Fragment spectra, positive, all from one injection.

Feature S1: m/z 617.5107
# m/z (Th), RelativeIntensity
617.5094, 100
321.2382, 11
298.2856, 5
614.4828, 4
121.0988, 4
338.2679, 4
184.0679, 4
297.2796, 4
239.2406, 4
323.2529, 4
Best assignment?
Ion formula C37H70NaO5+; adduct and structure open. This scan alone may not settle the call. RT = 655 s

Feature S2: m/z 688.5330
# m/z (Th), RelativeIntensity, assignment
236.2366, 100, C16H30N+
670.5255, 69, C38H72NO8+ loss of H2O
508.4734, 62, C32H62NO3+ loss of C6H12O6
264.2688, 46, C18H34N+
671.5293, 35, 
282.2787, 30, C18H36NO+
224.2364, 25, C15H30N+
237.2397, 22, 
254.2459, 21, C16H32NO+
685.4986, 18, 
Which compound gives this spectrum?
Tentatively the lipid HexCer 32:1;O3 (C38H73NO9, [M+H]+). RT = 662 s

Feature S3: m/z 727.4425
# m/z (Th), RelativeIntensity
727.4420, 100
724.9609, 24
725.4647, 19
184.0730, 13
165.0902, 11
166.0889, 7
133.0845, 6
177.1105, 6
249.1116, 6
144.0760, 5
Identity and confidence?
Fragments with one fitting formula: 144.0760 C5H10N3O2+. RT = 696 s

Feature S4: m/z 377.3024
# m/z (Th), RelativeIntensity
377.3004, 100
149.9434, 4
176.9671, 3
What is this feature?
Ion formula C22H42NaO3+; adduct and structure open. Another ion of the same compound would help confirm this. RT = 657 s

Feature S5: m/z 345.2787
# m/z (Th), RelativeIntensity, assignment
345.2793, 100, C23H37O2+ (precursor)
161.1326, 20, C12H17+ loss of C11H20O2
133.0997, 13, 
119.0846, 13, C9H11+
203.1781, 11, C15H23+ loss of C8H14O2
121.0997, 10, 
147.1171, 10, C11H15+ loss of C12H22O2
187.1475, 9, C14H19+ loss of C9H18O2
145.1041, 8, 
135.1157, 8, C10H15+
Annotation?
Probably FA 22:5 methyl ester, C23H36O2, as [M+H]+. RT = 648 s

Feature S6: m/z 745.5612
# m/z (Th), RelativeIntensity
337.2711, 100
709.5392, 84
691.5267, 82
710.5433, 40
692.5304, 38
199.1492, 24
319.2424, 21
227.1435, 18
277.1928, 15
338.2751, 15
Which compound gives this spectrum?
Losses from the precursor: 2 H2O to 709.5392, 3 H2O to 691.5267. RT = 669 s

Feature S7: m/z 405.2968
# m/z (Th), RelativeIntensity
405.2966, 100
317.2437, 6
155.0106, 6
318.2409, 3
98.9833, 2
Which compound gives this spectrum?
Best ion formula, uncertain: C23H42NaO4+. Another ion of the same compound would help confirm this. RT = 655 s

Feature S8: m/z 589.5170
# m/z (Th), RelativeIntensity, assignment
589.5187, 100, C38H69O4+ (precursor)
263.2363, 73, C18H31O+
245.2262, 65, C18H29+
557.4906, 32, C37H65O3+ loss of CH4O
587.4669, 28, 
295.2620, 22, C19H35O2+
135.1163, 22, C10H15+
175.1491, 21, 
149.1316, 19, C11H17+
119.0835, 18, 
Best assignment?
Best ion formula, uncertain: C38H69O4+. RT = 652 s

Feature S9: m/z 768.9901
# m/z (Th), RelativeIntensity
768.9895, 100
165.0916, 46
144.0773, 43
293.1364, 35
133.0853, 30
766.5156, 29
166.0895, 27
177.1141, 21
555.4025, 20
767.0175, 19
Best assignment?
Fragments with one fitting formula: 165.0916 C10H13O2+. RT = 692 s

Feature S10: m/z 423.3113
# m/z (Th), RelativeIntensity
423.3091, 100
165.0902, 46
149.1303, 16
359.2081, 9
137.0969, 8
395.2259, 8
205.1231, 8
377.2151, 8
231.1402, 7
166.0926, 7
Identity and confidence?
Best ion formula, uncertain: C25H43O5+. RT = 653 s

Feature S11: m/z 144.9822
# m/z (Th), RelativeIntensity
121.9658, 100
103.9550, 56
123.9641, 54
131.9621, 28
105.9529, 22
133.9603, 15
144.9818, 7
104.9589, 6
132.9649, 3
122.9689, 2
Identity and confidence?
Reads as inorganic or metal-containing ion. RT = 679 s

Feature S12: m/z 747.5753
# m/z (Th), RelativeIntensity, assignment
339.2896, 100, C21H39O3+
711.5571, 56, C45H75O6+ loss of 2 H2O
693.5444, 45, C45H73O5+ loss of 3 H2O
337.2541, 35, C24H33O+
712.5570, 30, 
694.5485, 24, C45H74O5+•
319.2409, 19, C24H31+
340.2928, 18, 
209.1345, 12, 
338.2566, 11, 
Annotation?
C45H79O8+; most likely C45H78O8 as [M+H]+. No structure assigned. RT = 705 s.
Possible structures for C45H78O8 [M+H]+ (probability): 12% CCCCCCCCC=CCCCCCCCC(=O)OC(CO)COC(=O)CCC(C)C1CCC2C3C(O)CC4CC(O)CCC4(C)C3CC(O)C12C (in silico); 8% CCCCCCCCC=CCCCCCCCC(=O)OCC(CO)OC(=O)CCC(C)C1CCC2C3C(O)CC4CC(O)CCC4(C)C3CC(O)C12C (in silico); 80% something else

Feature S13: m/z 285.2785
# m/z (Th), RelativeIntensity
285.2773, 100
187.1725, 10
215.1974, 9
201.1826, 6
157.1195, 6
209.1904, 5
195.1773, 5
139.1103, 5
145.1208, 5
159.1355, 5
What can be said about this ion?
C18H37O2+; most likely C18H36O2 as [M+H]+. No structure assigned. RT = 651 s

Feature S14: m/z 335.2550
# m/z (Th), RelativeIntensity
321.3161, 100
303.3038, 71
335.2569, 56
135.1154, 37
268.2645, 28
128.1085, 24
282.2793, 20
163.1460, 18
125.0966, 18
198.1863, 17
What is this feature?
Fragments with one fitting formula: 125.0966 C8H13O+. RT = 672 s

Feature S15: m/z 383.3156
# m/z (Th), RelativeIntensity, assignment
263.2370, 100, C18H31O+ loss of C5H12O3
245.2253, 65, 
109.1007, 24, C8H13+
135.1153, 21, 
295.2659, 19, 
246.2301, 18, 
165.1262, 18, C11H17O+
179.1767, 17, 
163.1469, 16, C12H19+
161.1326, 15, C12H17+
Which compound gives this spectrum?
Best ion formula, uncertain: C23H43O4+. May be an in-source fragment. RT = 663 s

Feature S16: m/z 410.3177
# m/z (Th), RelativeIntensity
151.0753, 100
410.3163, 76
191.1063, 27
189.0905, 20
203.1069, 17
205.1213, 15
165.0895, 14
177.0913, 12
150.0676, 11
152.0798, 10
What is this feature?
No confident match or formula. RT = 679 s

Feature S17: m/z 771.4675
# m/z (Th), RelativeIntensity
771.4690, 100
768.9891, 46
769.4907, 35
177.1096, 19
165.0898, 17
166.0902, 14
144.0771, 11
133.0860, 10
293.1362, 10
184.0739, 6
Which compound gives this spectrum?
Fragments with one fitting formula: 133.0860 C6H13O3+. Often a marker: 133.0860 (polyethylene glycol unit); isomers are possible. RT = 692 s

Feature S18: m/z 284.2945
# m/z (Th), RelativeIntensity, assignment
284.2952, 100, C18H38NO+ (precursor)
266.2843, 4, C18H36N+ loss of H2O
282.2173, 3, 
149.1319, 2, C11H17+ loss of C7H21NO
267.2916, 2, 
Best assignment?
C18H38NO+; most likely C18H37NO as [M+H]+. No structure assigned. RT = 672 s

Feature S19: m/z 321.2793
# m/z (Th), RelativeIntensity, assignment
321.2779, 100, C21H37O2+ (precursor)
109.1017, 22, C8H13+
289.2511, 21, C20H33O+ loss of CH4O
95.0860, 19, C7H11+
271.2425, 19, C20H31+ loss of CH6O2
173.1324, 14, C13H17+ loss of C8H20O2
151.1479, 13, C11H19+ loss of C10H18O2
137.1322, 12, C10H17+ loss of C11H20O2
121.1011, 12, C9H13+
123.1169, 10, C9H15+ loss of C12H22O2
Best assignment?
C21H37O2+; most likely C21H36O2 as [M+H]+. No structure assigned. RT = 665 s

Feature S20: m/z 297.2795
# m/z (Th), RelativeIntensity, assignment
247.2420, 100, C18H31+ loss of CH6O2
265.2524, 73, C18H33O+ loss of CH4O
135.1163, 36, C10H15+ loss of C9H22O2
149.1316, 29, C11H17+ loss of C8H20O2
121.1012, 18, C9H13+ loss of C10H24O2
297.2805, 18, C19H37O2+ (precursor)
163.1470, 15, C12H19+ loss of C7H18O2
177.1635, 15, 
266.2536, 14, 
109.1010, 14, C8H13+ loss of C11H24O2
Identity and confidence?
C19H37O2+; most likely C19H36O2 as [M+H]+. No structure assigned. RT = 669 s

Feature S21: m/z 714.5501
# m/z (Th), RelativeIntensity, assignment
262.2526, 100, C18H32N+
534.4873, 45, C34H64NO3+ loss of C6H12O6
696.5393, 43, C40H74NO8+ loss of H2O
697.5421, 24, 
263.2559, 23, 
535.4906, 16, 
516.4747, 12, C34H62NO2+ loss of C6H14O7
250.2532, 11, C17H32N+
280.2618, 10, C18H34NO+
698.5505, 9, 
Which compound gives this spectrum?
Tentatively the lipid HexCer 34:2;O3 (C40H75NO9, [M+H]+). RT = 684 s

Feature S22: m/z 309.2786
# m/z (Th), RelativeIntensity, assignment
245.2270, 100, C18H29+ loss of C2H8O2
263.2365, 89, C18H31O+ loss of C2H6O
161.1313, 31, C12H17+ loss of C8H20O2
175.1480, 30, 
309.2777, 25, C20H37O2+ (precursor)
149.1322, 19, C11H17+ loss of C9H20O2
133.1040, 19, 
179.1796, 17, C13H23+ loss of C7H14O2
165.1638, 17, C12H21+ loss of C8H16O2
163.1464, 17, 
Which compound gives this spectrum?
C20H37O2+; most likely C20H36O2 as [M+H]+. No structure assigned. RT = 673 s

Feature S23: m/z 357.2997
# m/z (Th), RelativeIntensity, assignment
297.2787, 100, C19H37O2+ loss of C2H4O2
265.2523, 76, C18H33O+ loss of C3H8O3
247.2408, 50, C18H31+ loss of C3H10O4
269.2455, 48, C17H33O2+ loss of C4H8O2
237.2215, 30, C16H29O+ loss of C5H12O3
135.1171, 25, C10H15+
298.2818, 23, 
219.2101, 22, 
163.1468, 17, 
149.1329, 16, C11H17+
What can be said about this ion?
C21H41O4+; most likely C21H40O4 as [M+H]+. No structure assigned. RT = 645 s.
Possible structures for C21H40O4 [M+H]+ (probability): 7% methyl 10-acetyloxyoctadecanoate, CCCCCCCCC(CCCCCCCCC(=O)OC)OC(C)=O; 6% methyl 9-acetyloxyoctadecanoate, CCCCCCCCCC(CCCCCCCC(=O)OC)OC(C)=O; 5% methyl 3-acetyloxyoctadecanoate, CCCCCCCCCCCCCCCC(CC(=O)OC)OC(C)=O; 82% something else

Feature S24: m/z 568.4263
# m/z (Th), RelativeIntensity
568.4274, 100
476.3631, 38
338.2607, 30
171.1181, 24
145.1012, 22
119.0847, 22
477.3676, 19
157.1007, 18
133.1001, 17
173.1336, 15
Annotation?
Fragments with one fitting formula: 157.1007 C12H13+, 145.1012 C11H13+, 133.1001 C10H13+, 119.0847 C9H11+. RT = 665 s

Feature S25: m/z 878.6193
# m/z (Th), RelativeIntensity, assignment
264.2690, 100, C18H34N+
536.5027, 47, C34H66NO3+
252.2682, 25, C17H34N+
860.6088, 23, C46H86NO13+ loss of H2O
537.5057, 19, 
265.2704, 16, 
282.2785, 14, C18H36NO+
518.4905, 13, C34H64NO2+
861.6096, 12, 
554.5131, 10, C34H68NO4+
Annotation?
Tentatively the lipid Hex2Cer 34:1;O3 (C46H87NO14, [M+H]+). RT = 683 s

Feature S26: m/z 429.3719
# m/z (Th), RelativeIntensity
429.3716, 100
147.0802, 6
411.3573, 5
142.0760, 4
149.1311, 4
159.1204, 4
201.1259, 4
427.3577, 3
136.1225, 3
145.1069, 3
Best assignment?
Best ion formula, uncertain: C29H49O2+. RT = 688 s

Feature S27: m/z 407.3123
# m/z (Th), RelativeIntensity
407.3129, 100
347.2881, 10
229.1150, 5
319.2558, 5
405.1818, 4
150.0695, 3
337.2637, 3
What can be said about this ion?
Best ion formula, uncertain: C23H44NaO4+. Another ion of the same compound would help confirm this. RT = 685 s

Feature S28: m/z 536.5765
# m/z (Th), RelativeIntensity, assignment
536.5757, 100, C36H74NO+ (precursor)
284.2940, 22, C18H38NO+
285.2971, 4, 
282.2820, 3, 
264.2644, 3, 
280.2577, 2, 
326.3391, 2, 
534.3690, 2, 
520.5064, 2, 
256.2625, 2, C16H34NO+
Best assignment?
[M+H]+ of C36H73NO; a weak lead is N-octadecyloctadecanamide, CCCCCCCCCCCCCCCCCCNC(=O)CCCCCCCCCCCCCCCCC or something close to it. This scan alone may not settle the call. RT = 697 s.
Possible structures for C36H73NO [M+H]+ (probability): 52% N-octadecyloctadecanamide, CCCCCCCCCCCCCCCCCCNC(=O)CCCCCCCCCCCCCCCCC; 48% something else

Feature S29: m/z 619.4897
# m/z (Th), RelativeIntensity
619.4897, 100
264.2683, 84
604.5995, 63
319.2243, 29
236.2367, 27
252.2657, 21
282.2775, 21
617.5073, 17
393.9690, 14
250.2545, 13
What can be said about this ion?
Probably HexCer 27:1;O2, C33H63NO8, as [M+NH4]+. RT = 693 s

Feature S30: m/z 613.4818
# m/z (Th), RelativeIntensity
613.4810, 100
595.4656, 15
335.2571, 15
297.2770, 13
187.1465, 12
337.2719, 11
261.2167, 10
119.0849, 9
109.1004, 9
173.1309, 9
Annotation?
Best ion formula, uncertain: C39H65O5+. RT = 652 s

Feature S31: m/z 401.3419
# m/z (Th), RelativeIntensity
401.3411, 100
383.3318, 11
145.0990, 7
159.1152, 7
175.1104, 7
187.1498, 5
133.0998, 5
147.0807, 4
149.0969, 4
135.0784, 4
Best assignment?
Ion formula C27H45O2+; adduct and structure open. RT = 645 s

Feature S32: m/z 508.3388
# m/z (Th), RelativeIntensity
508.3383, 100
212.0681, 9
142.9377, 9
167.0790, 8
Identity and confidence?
Best ion formula, uncertain: C25H51NO7P+. RT = 668 s

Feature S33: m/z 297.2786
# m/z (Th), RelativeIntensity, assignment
265.2541, 100, 
247.2419, 94, C18H31+ loss of CH6O2
149.1327, 32, C11H17+ loss of C8H20O2
297.2775, 30, C19H37O2+ (precursor)
135.1170, 24, C10H15+ loss of C9H22O2
139.1110, 24, C9H15O+ loss of C10H22O
163.1463, 21, 
153.1269, 20, C10H17O+ loss of C9H20O
248.2438, 18, 
121.0995, 14, 
Identity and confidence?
Ion formula C19H37O2+; adduct and structure open. This scan alone may not settle the call. RT = 696 s

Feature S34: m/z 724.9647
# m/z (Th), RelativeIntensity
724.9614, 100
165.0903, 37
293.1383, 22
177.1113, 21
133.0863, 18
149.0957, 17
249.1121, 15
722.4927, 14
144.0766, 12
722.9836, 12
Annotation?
Fragments with one fitting formula: 133.0863 C6H13O3+. Often a marker: 133.0863 (polyethylene glycol unit); isomers are possible. RT = 696 s

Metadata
Sample origin: Homo sapiens
Mass spectrometer: maXis
Study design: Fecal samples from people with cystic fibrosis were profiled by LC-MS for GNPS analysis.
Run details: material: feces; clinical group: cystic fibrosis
Study: CF Fecal study
Tags: cystic fibrosis, fecal
